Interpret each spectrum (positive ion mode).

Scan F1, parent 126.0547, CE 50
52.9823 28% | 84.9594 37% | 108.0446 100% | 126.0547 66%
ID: C6H8NO2+; most likely C6H7NO2 as [M+H]+. No structure assigned. The spectrum may be mixed. tR 740 s.
Assigned peaks: 108.0446: C6H6NO+; 126.0547: precursor

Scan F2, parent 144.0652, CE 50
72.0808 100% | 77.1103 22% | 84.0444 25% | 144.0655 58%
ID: C6H10NO3+; most likely C6H9NO3 as [M+H]+. No structure assigned. The spectrum may be mixed. tR 742 s.
Assigned peaks: 72.0808: C4H10N+; 84.0444: C4H6NO+; 144.0655: precursor
Ranked candidates for C6H9NO3 [M+H]+: Trimethadione, CN1C(=O)OC(C)(C)C1=O, p=41%; something else, p=59%

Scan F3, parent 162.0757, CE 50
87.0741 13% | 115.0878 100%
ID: Ion formula probably C6H12NO4+. Some main peaks are unassigned, so the spectrum may be mixed. The spectrum may be mixed. tR 740 s.

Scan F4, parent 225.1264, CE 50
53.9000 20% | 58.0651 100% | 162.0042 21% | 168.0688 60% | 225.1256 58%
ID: C8H21N2O3S+; most likely C8H20N2O3S as [M+H]+. No structure assigned. tR 741 s.
Assigned peaks: 58.0651: C3H8N+; 168.0688: C5H14NO3S+; 225.1256: precursor

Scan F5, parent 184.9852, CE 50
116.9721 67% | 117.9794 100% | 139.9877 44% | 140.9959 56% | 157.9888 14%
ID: Reads as inorganic or metal-containing ion. tR 740 s.

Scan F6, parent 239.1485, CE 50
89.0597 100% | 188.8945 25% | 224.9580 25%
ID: Tentatively pentaethylene glycol, OCCOCCOCCOCCOCCO (C10H22O6, [M+H]+). tR 740 s.
Assigned peaks: 89.0597: C4H9O2+
Ranked candidates for C10H22O6 [M+H]+: pentaethylene glycol, OCCOCCOCCOCCOCCO, p=52%; something else, p=48%

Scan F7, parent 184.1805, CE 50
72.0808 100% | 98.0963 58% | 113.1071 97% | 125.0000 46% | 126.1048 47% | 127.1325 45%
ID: C10H22N3+; most likely C10H21N3 as [M+H]+. No structure assigned. tR 739 s.
Assigned peaks: 72.0808: C4H10N+; 98.0963: C6H12N+; 113.1071: C6H13N2+
Ranked candidates for C10H21N3 [M+H]+: N'-(3,4,5,6-tetrahydro-2H-azepin-7-yl)butane-1,4-diamine, NCCCCNC1=NCCCCC1, p=17%; something else, p=83%

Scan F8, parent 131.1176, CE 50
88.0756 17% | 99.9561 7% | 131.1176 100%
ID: C6H15N2O+; most likely C6H14N2O as [M+H]+. No structure assigned. This scan alone may not settle the call. tR 740 s.
Assigned peaks: 88.0756: C4H10NO+; 131.1176: precursor

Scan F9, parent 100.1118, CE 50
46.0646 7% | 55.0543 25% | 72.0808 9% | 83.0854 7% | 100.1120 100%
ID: C6H14N+; most likely C6H13N as [M+H]+. No structure assigned. tR 741 s.
Assigned peaks: 46.0646: C2H8N+; 55.0543: C4H7+; 72.0808: C4H10N+; 83.0854: C6H11+; 100.1120: precursor
Ranked candidates for C6H13N [M+H]+: Cyclohexylamine, NC1CCCCC1, p=17%; something else, p=83%

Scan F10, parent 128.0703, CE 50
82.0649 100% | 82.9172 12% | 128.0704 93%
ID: Composition C6H10NO2+; not identified further. This scan alone may not settle the call. tR 739 s.
Assigned peaks: 82.0649: C5H8N+; 128.0704: precursor
Ranked candidates for C6H9NO2 [M+H]+: 2,3,4,5-tetrahydropyridine-2-carboxylic acid, O=C(O)C1CCCC=N1, p=23%; 4-Methylene-proline, C=C1CNC(C(=O)O)C1, p=8%; [(2R)-4-methylidenepyrrolidin-2-yl] formate, C=C1CNC(OC=O)C1, p=3%; something else, p=66%

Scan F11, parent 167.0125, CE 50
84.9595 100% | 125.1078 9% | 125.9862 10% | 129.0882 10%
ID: Reads as inorganic or metal-containing ion. tR 742 s.

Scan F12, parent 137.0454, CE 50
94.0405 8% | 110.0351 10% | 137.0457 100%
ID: C5H5N4O+; most likely C5H4N4O as [M+H]+. No structure assigned. This scan alone may not settle the call. tR 739 s.
Assigned peaks: 94.0405: C4H4N3+; 110.0351: C4H4N3O+; 137.0457: precursor
Ranked candidates for C5H4N4O [M+H]+: Allopurinol, Oc1ncnc2n[nH]cc12, p=33%; 3-imidazol-1-yl-1,2,4-oxadiazole, c1cn(-c2ncon2)cn1, p=6%; 2-oxoimidazolidine-1,5-dicarbonitrile, N#CC1CNC(=O)N1C#N, p=5%; something else, p=56%

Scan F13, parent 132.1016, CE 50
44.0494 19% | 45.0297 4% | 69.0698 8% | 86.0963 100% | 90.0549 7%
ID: [M+H]+ of C6H13NO2; a weak lead is Leucine, CC(C)CC(N)C(=O)O or something close to it. tR 740 s.
Assigned peaks: 44.0494: C2H6N+; 69.0698: C5H9+; 86.0963: C5H12N+; 90.0549: C3H8NO2+
Ranked candidates for C6H13NO2 [M+H]+: Leucine, CC(C)CC(N)C(=O)O, p=27%; Isoleucine, CCC(C)C(N)C(=O)O, p=10%; something else, p=63%

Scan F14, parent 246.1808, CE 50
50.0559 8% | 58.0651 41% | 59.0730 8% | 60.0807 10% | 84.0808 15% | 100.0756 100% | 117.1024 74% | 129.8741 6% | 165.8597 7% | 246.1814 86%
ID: Tentatively C[N+](C)(C)CC(=O)NCCCCC(N)C(=O)O (C11H24N3O3, [M]+). tR 740 s.
Assigned peaks: 58.0651: C3H8N+; 60.0807: C3H10N+; 84.0808: C5H10N+; 100.0756: C5H10NO+; 117.1024: C5H13N2O+; 246.1814: precursor
Ranked candidates for C11H24N3O3 [M]+: C[N+](C)(C)CC(=O)NCCCCC(N)C(=O)O, p=61%; C[N+](C)(C)CC(=O)NC(CCCCN)C(=O)O (in silico), p=5%; something else, p=34%

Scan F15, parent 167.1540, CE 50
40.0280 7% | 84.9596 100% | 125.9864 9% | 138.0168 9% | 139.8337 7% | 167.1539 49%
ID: Ion formula probably C10H19N2+. Some main peaks are unassigned, so the spectrum may be mixed. The spectrum may be mixed. tR 741 s.

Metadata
Organism or sample type: Homo sapiens (uninfected)
Acquired on: Thermo Orbitrap Exploris 240
This injection: health: uninfected; material: red blood cells; treatment: vehicle (DMSO); time: 12 h; chromatography: HILIC; Atlantis Premier BEH Z-HILIC (100 x 2.1mm, 1.7um)
Title: A Metabolite-Based Resistance Mechanism Against Malaria
